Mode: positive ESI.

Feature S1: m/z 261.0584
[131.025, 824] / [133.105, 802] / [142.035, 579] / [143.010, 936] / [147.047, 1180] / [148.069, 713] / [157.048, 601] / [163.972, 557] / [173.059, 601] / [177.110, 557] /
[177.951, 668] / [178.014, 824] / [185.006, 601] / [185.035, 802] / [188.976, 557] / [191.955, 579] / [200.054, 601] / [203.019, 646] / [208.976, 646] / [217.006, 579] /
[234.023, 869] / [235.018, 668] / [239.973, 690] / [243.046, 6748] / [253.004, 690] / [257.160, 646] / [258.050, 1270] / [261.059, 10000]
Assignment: Ion formula probably C8H14NaO8+. This scan alone may not settle the call. RT = 0.4 min

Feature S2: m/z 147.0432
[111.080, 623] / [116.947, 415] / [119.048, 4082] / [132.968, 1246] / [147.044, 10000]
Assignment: Ion formula probably C9H7O2+. RT = 1.2 min.
Annotated peaks: m/z 147.044 C9H7O2+ precursor | m/z 119.048 C8H7O+ loss of CO

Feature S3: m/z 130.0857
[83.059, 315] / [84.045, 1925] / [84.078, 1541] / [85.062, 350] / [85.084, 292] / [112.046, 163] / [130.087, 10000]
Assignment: Ion formula C6H12NO2+; adduct and structure open. This scan alone may not settle the call. RT = 0.3 min

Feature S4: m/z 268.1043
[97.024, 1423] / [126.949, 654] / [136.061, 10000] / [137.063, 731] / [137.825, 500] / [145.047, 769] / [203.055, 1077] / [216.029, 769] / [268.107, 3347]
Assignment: Tentatively Adenosine, Nc1ncnc2c1ncn2C1OC(CO)C(O)C1O or a related isomer (C10H13N5O4, [M+H]+). RT = 0.4 min.
Annotated peaks: m/z 203.055 C9H7N4O2+ loss of CH7NO2 | m/z 136.061 C5H6N5+
Chance of each structure for C10H13N5O4 [M+H]+: 17% 2-(6-aminopurin-9-yl)-5-methoxyoxolane-3,4-diol, COC1OC(n2cnc3c(N)ncnc32)C(O)C1O | 14% Adenosine, Nc1ncnc2c1ncn2C1OC(CO)C(O)C1O | 69% other

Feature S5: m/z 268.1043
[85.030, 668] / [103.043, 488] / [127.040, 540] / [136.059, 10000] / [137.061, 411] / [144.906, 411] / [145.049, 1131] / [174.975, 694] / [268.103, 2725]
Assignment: [M+H]+ of C10H13N5O4, probably Adenosine, Nc1ncnc2c1ncn2C1OC(CO)C(O)C1O. RT = 0.3 min.
Annotated peaks: m/z 268.103 C10H14N5O4+ precursor | m/z 136.059 C4H10NO4+ | m/z 127.040 C6H7O3+
Chance of each structure for C10H13N5O4 [M+H]+: 79% Adenosine, Nc1ncnc2c1ncn2C1OC(CO)C(O)C1O | 21% other

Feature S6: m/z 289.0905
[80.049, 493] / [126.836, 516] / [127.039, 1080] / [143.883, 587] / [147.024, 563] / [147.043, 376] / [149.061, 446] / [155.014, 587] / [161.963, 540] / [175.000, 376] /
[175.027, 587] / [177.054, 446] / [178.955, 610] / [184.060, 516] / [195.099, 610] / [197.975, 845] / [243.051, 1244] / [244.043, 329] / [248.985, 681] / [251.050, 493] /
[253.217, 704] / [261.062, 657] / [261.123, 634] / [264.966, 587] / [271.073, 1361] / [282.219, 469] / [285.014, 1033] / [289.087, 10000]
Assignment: Losses from the precursor: C6H10O5 to 127.039. No confident formula. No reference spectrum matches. RT = 1.1 min

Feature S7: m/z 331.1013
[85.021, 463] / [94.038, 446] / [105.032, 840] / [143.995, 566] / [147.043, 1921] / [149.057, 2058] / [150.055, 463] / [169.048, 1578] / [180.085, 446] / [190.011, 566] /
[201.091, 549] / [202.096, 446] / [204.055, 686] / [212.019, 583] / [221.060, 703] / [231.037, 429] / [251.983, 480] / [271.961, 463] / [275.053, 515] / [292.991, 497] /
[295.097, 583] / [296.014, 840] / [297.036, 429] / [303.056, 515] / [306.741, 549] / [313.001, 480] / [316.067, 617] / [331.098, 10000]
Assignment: Losses from the precursor: C6H10O5 to 169.048. No confident formula. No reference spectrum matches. RT = 1.2 min

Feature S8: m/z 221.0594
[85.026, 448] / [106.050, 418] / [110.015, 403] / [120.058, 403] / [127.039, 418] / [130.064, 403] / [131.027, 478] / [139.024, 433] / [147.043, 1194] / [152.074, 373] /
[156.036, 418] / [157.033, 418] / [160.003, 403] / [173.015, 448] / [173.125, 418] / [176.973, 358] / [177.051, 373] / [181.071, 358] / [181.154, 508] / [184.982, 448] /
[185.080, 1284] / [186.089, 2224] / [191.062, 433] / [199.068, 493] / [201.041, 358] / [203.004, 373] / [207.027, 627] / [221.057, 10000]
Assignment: Ion formula C10H10ClN4+; adduct and structure open. This scan alone may not settle the call. RT = 1.3 min

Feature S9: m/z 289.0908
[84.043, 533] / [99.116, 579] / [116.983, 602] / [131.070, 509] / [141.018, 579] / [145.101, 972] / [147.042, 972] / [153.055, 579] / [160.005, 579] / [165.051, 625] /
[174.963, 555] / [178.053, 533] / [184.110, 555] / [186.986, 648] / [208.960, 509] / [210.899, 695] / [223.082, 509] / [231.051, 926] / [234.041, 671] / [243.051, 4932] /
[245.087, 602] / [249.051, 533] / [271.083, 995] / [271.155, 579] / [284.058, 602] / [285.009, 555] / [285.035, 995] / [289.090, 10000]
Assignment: No confident formula. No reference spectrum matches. RT = 1.1 min

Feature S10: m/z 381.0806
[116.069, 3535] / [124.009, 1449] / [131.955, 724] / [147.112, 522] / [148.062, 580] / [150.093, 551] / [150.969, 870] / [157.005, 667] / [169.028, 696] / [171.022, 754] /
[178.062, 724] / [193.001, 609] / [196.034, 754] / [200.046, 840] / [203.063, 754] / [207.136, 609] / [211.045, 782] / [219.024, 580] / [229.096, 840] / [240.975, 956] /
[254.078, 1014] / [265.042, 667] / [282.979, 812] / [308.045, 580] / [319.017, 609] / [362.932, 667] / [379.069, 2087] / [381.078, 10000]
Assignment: No confident formula. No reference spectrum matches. RT = 0.3 min

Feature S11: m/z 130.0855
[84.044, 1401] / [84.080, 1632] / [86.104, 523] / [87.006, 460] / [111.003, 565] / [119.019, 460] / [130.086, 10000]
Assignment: Ion C6H12NO2+, likely [M+H]+ of C6H11NO2; structure open. RT = 0.3 min.
Annotated peaks: m/z 130.086 C6H12NO2+ precursor | m/z 84.080 C5H10N+ loss of CH2O2 | m/z 84.044 C4H6NO+ loss of C2H6O
Chance of each structure for C6H11NO2 [M+H]+: 13% cycloleucine, NC1(C(=O)O)CCCC1 | 87% other

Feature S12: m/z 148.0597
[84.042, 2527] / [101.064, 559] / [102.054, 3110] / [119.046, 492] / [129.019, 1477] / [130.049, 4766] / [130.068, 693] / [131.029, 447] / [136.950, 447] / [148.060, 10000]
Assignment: [M+H]+ of C5H9NO4, probably glutamic acid, NC(CCC(=O)O)C(=O)O. Class: Carboxylic acids and derivatives. This scan alone may not settle the call. RT = 0.4 min.
Annotated peaks: m/z 148.060 C5H10NO4+ precursor | m/z 130.049 C5H8NO3+ loss of H2O | m/z 102.054 C4H8NO2+ loss of CH2O2
Chance of each structure for C5H9NO4 [M+H]+: 82% glutamic acid, NC(CCC(=O)O)C(=O)O | 18% other

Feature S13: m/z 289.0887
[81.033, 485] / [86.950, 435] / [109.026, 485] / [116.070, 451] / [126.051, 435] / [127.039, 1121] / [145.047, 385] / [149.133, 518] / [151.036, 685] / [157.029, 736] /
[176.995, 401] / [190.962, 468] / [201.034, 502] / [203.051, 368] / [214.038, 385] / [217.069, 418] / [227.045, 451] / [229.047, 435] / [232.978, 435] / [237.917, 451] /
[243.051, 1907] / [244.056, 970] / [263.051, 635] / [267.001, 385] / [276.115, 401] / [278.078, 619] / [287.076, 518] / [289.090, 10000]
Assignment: Losses from the precursor: C6H12O6 to 109.026. No confident formula. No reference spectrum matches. RT = 1.2 min

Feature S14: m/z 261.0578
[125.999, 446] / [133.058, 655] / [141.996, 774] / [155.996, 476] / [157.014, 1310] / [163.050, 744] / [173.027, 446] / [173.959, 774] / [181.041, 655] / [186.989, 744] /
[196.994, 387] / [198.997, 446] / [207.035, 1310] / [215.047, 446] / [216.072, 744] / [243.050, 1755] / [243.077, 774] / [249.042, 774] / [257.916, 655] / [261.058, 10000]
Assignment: Ion formula probably C8H14NaO8+. This scan alone may not settle the call. RT = 0.4 min

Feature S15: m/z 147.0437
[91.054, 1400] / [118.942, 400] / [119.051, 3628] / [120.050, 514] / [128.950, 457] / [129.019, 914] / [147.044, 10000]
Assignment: Ion formula C9H7O2+; adduct and structure open. This scan alone may not settle the call. RT = 1.3 min

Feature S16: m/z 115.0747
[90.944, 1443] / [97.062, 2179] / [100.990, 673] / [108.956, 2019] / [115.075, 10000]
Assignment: Ion formula C6H11O2+; adduct and structure open. This scan alone may not settle the call. RT = 1.3 min

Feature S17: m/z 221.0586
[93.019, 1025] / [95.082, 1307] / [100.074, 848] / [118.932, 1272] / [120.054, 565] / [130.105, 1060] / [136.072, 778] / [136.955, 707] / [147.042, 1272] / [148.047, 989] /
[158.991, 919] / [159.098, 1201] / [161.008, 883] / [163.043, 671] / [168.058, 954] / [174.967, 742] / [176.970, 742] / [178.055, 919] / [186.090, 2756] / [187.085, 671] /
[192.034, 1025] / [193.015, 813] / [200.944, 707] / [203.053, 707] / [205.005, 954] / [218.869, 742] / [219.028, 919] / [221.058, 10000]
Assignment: Ion formula probably C10H10ClN4+. This scan alone may not settle the call. RT = 1.3 min

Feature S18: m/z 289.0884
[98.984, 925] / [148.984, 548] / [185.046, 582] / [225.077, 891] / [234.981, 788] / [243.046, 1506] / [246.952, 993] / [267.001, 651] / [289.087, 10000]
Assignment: Ion formula probably C10H18NaO8+. This scan alone may not settle the call. RT = 0.6 min

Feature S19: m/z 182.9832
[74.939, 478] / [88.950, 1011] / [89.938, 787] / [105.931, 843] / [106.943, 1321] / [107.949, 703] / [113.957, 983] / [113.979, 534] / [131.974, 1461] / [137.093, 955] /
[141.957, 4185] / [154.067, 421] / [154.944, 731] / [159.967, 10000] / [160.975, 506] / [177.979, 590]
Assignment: Likely inorganic or metal-containing ion. RT = 1.0 min

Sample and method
Organism: Citrus medica
MS platform: maXis 4G
Extract: ethanol
Material: leaf
Strain: Citron
Project: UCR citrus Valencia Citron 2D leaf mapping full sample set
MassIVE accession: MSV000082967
